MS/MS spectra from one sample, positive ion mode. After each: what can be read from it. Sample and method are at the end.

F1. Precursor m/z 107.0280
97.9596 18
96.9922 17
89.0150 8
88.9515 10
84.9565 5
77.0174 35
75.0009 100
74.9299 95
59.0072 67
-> Losses from the precursor: CH2O to 77.0174, CH4O to 75.0009. Formula: undetermined. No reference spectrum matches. Retention time: 555 s.

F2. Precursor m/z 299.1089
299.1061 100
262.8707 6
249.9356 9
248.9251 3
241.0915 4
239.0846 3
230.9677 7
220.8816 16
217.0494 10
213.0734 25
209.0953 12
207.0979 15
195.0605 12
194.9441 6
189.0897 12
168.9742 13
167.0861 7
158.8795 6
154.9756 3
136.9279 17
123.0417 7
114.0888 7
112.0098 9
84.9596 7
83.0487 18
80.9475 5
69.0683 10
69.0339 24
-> Losses from the precursor: C2H4O2 to 239.0846. Formula: undetermined. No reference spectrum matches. Retention time: 567 s.

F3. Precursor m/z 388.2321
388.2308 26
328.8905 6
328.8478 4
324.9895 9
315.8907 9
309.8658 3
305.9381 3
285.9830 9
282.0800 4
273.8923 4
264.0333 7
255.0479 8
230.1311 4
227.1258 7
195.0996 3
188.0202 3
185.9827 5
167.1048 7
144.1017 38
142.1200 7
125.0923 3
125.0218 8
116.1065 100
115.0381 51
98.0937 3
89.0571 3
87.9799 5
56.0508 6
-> Ranked ion formulas (unconfirmed): C19H34NO7+ (score 0.26, explains 59%); C17H35NNaO7+ (score 0.13, explains 59%). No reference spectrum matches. Retention time: 587 s.

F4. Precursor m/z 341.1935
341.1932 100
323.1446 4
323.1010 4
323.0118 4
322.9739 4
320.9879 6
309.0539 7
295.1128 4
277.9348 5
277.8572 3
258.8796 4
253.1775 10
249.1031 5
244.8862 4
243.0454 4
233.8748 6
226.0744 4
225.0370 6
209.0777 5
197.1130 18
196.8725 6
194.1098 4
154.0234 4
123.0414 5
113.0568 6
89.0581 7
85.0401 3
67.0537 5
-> Formula: undetermined. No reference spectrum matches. Retention time: 589 s.

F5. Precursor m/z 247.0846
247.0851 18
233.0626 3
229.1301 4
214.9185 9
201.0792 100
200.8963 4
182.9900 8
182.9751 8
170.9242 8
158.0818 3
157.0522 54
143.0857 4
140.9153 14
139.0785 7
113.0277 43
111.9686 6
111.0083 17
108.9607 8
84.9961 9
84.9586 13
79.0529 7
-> Probably not a sample metabolite as such: calcium adduct ion, CaC9H19O5+. (p = 0.79). Retention time: 592 s.

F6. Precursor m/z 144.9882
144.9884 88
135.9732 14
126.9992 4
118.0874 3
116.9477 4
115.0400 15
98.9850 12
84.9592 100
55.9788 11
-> Likely inorganic or metal-containing ion. This scan alone may not settle the call. (p = 0.63). Retention time: 596 s.

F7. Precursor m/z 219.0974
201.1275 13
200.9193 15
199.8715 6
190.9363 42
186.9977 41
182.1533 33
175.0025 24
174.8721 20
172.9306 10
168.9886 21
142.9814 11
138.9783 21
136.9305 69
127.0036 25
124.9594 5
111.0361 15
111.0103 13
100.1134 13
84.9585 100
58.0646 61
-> Formula: undetermined. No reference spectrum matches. Retention time: 629 s.

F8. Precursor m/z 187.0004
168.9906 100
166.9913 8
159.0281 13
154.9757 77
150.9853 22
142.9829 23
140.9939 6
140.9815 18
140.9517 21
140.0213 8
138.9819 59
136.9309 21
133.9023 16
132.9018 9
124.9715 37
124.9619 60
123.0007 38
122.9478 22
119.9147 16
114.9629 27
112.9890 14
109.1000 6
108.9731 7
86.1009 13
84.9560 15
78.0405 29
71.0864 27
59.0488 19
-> Best ion formula, uncertain: C3H8O7P+. Some main peaks are unassigned, so the spectrum may be mixed. Retention time: 644 s.

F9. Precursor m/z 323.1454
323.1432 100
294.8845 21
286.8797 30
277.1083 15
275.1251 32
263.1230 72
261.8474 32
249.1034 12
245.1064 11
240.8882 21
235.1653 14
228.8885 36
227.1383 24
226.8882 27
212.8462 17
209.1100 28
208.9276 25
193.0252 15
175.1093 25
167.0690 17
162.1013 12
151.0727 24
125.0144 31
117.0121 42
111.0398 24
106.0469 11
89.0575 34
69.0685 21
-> Losses from the precursor: C2H4O2 to 263.1230. Formula: undetermined. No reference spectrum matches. Retention time: 650 s.

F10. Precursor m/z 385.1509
368.1176 13
354.8139 11
353.1441 7
323.1833 8
315.0428 6
311.8402 19
311.1509 11 C16H23O6+ (loss of H3NaO3)
302.9942 8
300.8578 20
300.1154 7
299.1091 71
291.1094 16
290.8525 11
281.0979 100
255.1539 8 C12H24NaO4+ (loss of C4H2O5)
214.9139 6
213.0707 59 C8H14NaO5+ (loss of C8H12O4)
213.0134 10
195.0640 74
175.0508 7
171.0469 12
137.0541 13
130.1044 11
123.0384 31
121.0603 6 C6H10NaO+
99.0400 11 C3H8NaO2+
80.0213 19
59.0459 6
-> [M+Na]+ of C16H26O9; best candidate, uncertain: CC(O)CC(=O)OC(C)CC(=O)OC(C)CC(=O)OC(C)CC(=O)O. Class: Carboxylic acids and derivatives. This scan alone may not settle the call. (p = 0.70). Retention time: 651 s.
Chance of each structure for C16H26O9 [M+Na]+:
  CC(O)CC(=O)OC(C)CC(=O)OC(C)CC(=O)OC(C)CC(=O)O 70%
  not listed 30%

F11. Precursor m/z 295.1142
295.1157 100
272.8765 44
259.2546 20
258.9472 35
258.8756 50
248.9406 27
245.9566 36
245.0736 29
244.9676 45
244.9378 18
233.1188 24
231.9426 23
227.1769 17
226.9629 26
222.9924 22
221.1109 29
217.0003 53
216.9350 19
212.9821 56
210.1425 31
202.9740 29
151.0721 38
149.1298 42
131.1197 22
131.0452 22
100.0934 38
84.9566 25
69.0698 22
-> Losses from the precursor: C2H2O3 to 221.1109. Formula: undetermined. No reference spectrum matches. Retention time: 660 s.

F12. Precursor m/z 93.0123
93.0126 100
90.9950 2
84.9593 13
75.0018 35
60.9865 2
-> Likely inorganic or metal-containing ion. This scan alone may not settle the call. (p = 0.63). Retention time: 662 s.

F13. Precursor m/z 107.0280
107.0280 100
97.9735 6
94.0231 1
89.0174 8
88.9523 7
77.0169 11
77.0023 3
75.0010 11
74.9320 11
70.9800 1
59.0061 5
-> Losses from the precursor: H2O to 89.0174, CH2O to 77.0169, CH4O to 75.0010. Formula: undetermined. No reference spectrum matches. Retention time: 692 s.

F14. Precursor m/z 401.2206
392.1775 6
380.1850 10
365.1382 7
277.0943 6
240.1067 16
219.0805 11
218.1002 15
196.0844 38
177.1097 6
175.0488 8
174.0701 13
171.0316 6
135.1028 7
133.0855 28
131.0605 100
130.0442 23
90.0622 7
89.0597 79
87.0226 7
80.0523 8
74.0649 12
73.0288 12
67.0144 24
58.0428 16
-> Formula: undetermined. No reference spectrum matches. Retention time: 694 s.

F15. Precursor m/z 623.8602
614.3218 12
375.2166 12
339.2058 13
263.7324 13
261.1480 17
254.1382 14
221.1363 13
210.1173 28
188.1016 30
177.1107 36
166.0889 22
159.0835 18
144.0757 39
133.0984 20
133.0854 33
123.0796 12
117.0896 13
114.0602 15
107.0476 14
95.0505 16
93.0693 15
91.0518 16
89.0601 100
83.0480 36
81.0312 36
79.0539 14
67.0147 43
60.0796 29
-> Formula: undetermined. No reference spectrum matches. Retention time: 695 s.

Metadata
Organism or sample type: Mus musculus
Mass spectrometer: 6545 Q-TOF LC/MS
Study design: Bronchoalveolar lavage fluid from mice with or without induced acute respiratory distress syndrome (ARDS) was profiled by untargeted metabolomics. ARDS mice were treated with engineered extracellular vesicles carrying IL10 or IL4, compared with LPS-only and sham groups and healthy controls.
Treatment: LPS ARDS plus IL10 engineered EVs
Extract: chloroform-methanol-water (1:3:1)
Health: ARDS model
Latitude and longitude as deposited: 40.00 N, 83.02 W
Material: bronchoalveolar lavage fluid
Study: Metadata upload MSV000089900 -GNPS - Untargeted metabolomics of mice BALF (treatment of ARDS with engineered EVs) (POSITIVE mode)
Keywords: BALF, Mouse, ARDS, Extracellular vesicles
